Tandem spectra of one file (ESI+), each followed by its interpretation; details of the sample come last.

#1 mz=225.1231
147.0919/100 [C9H11N2+ loss of C2H6O3]; 165.1021/46 [C9H13N2O+ loss of C2H4O2]; 192.9985/39; 123.0921/28 [C7H11N2+]; 209.0318/24; 131.0599/20 [C8H7N2+ loss of C3H10O3]; 135.0905/19; 80.0527/18; 122.0857/17; 65.0426/13; 132.0675/12 [C8H8N2+•]; 123.0454/10; 121.0746/10; 78.0360/8
Best ion formula, uncertain: C11H17N2O3+. Another ion of the same compound would help confirm this. tR 7.5 min.

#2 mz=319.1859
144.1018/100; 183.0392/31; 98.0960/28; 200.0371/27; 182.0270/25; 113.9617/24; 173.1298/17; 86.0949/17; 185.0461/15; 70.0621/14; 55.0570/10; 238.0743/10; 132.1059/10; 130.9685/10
Best ion formula, uncertain: C14H27N2O6+. tR 7.3 min.

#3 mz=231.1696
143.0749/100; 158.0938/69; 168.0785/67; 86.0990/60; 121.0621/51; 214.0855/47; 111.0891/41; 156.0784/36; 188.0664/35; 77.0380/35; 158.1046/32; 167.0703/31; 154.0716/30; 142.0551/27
Best ion formula, uncertain: C11H23N2O3+. The call may need more than this one scan. Some main peaks are unassigned, so the spectrum may be mixed. tR 7.3 min.

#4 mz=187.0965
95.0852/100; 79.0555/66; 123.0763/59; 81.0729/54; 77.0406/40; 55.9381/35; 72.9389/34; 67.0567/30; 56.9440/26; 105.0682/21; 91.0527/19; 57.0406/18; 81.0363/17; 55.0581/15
Best ion formula, uncertain: C9H15O4+. A better scan would help confirm this. Some main peaks are unassigned, so the spectrum may be mixed. tR 7.3 min.

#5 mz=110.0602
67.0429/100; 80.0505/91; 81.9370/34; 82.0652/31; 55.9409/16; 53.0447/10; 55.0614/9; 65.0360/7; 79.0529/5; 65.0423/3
Neutral losses: CO to 82.0652, CH2O to 80.0505. Small ions: 82.0652 C5H8N+, 80.0505 C5H6N+. tR 7.4 min.

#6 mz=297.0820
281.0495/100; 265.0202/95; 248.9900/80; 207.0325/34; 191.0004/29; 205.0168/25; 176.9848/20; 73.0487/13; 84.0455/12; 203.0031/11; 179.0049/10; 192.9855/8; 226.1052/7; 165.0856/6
Likely siloxane background ion. tR 7.3 min.

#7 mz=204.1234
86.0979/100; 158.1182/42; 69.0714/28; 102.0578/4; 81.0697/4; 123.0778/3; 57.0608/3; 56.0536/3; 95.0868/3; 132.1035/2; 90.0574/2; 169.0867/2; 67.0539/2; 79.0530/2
Best ion formula, uncertain: C9H18NO4+. Another ion of the same compound would help confirm this. tR 7.4 min.

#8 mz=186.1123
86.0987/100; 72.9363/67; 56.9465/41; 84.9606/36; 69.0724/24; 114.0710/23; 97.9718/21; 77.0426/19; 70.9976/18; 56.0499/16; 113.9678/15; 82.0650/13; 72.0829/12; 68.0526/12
Best ion formula, uncertain: C9H16NO3+. Some main peaks are unassigned, so the spectrum may be mixed. tR 7.4 min.

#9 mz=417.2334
86.0976/100 [C5H12N+]; 143.1131/84; 417.2303/50 [C18H33N4O7+ (precursor)]; 171.1145/30; 304.1621/24; 158.0970/20 [C11H12N+]; 284.2097/18; 269.0666/18; 242.0571/17; 143.0711/13 [C7H11O3+]; 214.0606/12 [C11H8N3O2+]; 304.1449/9; 130.0600/9; 247.1239/6
Best ion formula, uncertain: C18H33N4O7+. Another ion of the same compound would help confirm this. tR 7.3 min.

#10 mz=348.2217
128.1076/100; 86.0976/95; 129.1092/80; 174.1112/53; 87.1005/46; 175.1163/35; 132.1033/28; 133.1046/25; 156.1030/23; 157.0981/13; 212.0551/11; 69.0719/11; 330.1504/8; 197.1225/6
Best ion formula, uncertain: C16H31N2O6+. The selected precursor is its M+1 isotope peak. tR 7.2 min.

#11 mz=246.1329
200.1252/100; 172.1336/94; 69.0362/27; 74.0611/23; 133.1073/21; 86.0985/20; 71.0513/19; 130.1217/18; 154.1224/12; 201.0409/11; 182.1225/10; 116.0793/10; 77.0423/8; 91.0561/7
Best ion formula, uncertain: C11H20NO5+. The call may need more than this one scan. tR 7.4 min.

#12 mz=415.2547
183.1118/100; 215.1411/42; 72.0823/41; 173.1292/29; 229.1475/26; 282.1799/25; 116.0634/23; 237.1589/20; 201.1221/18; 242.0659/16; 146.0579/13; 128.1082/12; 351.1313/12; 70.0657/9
Small ions: 128.1082 C7H14NO+, 70.0657 C4H8N+. tR 7.4 min.

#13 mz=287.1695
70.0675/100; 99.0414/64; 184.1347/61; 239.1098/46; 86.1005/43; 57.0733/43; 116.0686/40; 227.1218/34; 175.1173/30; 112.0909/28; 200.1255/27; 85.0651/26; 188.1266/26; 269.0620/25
No confident match or formula. tR 7.3 min.

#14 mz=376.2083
217.1182/100 [C9H17N2O4+]; 144.1021/49 [C7H14NO2+]; 72.0822/28; 118.0486/28; 245.1140/28 [C10H17N2O5+]; 358.1236/21; 197.1180/20 [C11H17O3+]; 72.0458/20; 259.1219/13 [C15H17NO3+•]; 231.1361/13 [C13H17N3O+•]; 231.1645/10; 145.0573/10; 98.0972/8 [C6H12N+]; 135.1112/8
Best ion formula, uncertain: C16H30N3O7+. A better scan would help confirm this. tR 7.4 min.

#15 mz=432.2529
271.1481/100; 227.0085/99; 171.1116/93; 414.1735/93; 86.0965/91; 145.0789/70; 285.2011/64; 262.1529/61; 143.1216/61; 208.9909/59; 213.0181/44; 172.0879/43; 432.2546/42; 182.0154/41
Small ions: 86.0965 C5H12N+. Commonly read as 86.0965 (leucine or isoleucine immonium), though other structures fit. tR 7.2 min.

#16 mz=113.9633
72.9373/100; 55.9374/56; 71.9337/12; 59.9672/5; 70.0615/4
Likely inorganic or metal-containing ion. tR 7.3 min.

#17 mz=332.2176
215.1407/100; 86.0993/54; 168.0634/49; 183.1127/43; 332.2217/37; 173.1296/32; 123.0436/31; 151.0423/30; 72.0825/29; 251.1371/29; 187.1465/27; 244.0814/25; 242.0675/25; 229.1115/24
Best ion formula, uncertain: C15H30N3O5+. tR 7.3 min.

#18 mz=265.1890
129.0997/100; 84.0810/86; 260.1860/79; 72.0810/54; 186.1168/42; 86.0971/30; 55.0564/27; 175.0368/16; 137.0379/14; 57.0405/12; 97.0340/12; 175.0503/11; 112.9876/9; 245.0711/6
Small ions: 86.0971 C5H12N+, 84.0810 C5H10N+, 72.0810 C4H10N+. Commonly read as 86.0971 (leucine or isoleucine immonium), 84.0810 (lysine or pipecolate immonium), though other structures fit. tR 7.4 min.

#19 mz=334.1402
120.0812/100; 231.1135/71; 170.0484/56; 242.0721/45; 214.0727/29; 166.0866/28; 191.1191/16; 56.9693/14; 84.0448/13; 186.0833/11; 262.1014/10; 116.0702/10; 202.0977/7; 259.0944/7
Small ions: 120.0812 C8H10N+, 116.0702 C5H10NO2+, 84.0448 C4H6NO+. Commonly read as 120.0812 (phenylalanine immonium), though other structures fit. tR 7.4 min.

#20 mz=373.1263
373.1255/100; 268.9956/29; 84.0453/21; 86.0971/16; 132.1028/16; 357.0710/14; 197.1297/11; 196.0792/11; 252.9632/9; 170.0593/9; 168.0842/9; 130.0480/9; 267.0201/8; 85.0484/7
Small ions: 132.1028 C6H14NO2+, 86.0971 C5H12N+, 84.0453 C4H6NO+. Commonly read as 86.0971 (leucine or isoleucine immonium), 84.0453 (glutamate or glutamine fragment), though other structures fit. tR 7.5 min.

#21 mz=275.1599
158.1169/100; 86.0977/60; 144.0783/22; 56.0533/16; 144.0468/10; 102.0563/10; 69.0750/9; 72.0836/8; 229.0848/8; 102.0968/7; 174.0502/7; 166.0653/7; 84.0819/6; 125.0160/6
Small ions: 102.0563 C4H8NO2+, 84.0819 C5H10N+. tR 7.3 min.

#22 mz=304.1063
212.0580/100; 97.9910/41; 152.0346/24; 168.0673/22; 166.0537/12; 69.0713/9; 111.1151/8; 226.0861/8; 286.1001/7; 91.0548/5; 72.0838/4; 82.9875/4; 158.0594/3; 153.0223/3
Small ions: 91.0548 C7H7+. tR 7.3 min.

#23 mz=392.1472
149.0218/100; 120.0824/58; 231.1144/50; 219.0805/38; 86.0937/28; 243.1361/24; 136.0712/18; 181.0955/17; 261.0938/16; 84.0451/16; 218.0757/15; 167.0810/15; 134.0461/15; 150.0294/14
Small ions: 150.0294 C6H4N3O2+, 84.0451 C4H6NO+. Commonly read as 84.0451 (glutamate or glutamine fragment), though other structures fit. tR 7.3 min.

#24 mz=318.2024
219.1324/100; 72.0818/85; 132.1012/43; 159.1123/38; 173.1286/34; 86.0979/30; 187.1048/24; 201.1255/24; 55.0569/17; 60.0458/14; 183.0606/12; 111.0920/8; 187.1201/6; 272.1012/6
Small ions: 111.0920 C6H11N2+, 72.0818 C4H10N+. tR 7.3 min.

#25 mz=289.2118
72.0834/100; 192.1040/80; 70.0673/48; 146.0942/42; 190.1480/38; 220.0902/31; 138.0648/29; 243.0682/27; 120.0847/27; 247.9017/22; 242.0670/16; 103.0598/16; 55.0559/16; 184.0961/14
Best ion formula, uncertain: C14H29N2O4+. A better scan would help confirm this. Some main peaks are unassigned, so the spectrum may be mixed. tR 7.4 min.

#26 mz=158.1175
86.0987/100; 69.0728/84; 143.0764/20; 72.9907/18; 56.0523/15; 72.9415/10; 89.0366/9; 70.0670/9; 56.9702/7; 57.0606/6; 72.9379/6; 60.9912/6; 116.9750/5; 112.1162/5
Composition C8H16NO2+; not identified further. A better scan would help confirm this. Some main peaks are unassigned, so the spectrum may be mixed. tR 7.4 min.

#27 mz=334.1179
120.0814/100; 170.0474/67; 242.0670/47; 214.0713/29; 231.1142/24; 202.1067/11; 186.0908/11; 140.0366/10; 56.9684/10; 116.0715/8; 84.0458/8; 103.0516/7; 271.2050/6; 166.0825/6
Small ions: 120.0814 C8H10N+, 116.0715 C5H10NO2+. Commonly read as 120.0814 (phenylalanine immonium), though other structures fit. tR 7.4 min.

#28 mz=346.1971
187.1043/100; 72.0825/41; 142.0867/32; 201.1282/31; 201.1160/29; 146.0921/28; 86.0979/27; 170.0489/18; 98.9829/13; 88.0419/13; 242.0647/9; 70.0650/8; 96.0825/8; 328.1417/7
Best ion formula, uncertain: C15H28N3O6+. A better scan would help confirm this. tR 7.4 min.

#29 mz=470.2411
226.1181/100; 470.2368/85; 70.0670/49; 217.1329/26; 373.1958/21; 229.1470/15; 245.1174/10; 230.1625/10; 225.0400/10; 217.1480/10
Best ion formula, uncertain: C21H34N5O7+. The selected precursor is its M+2 isotope peak. tR 7.3 min.

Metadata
Source given for the study: vinegar
Mass spectrometer: Agilent 5977B,  TripleTOF5600
Material: commercial vinegar
Project: Comprehensive Metabolomic Comparison of Five Cereal Vinegars Using Non-Targeted and Chemical Isotope Labeling LC-MS Analysis
Repository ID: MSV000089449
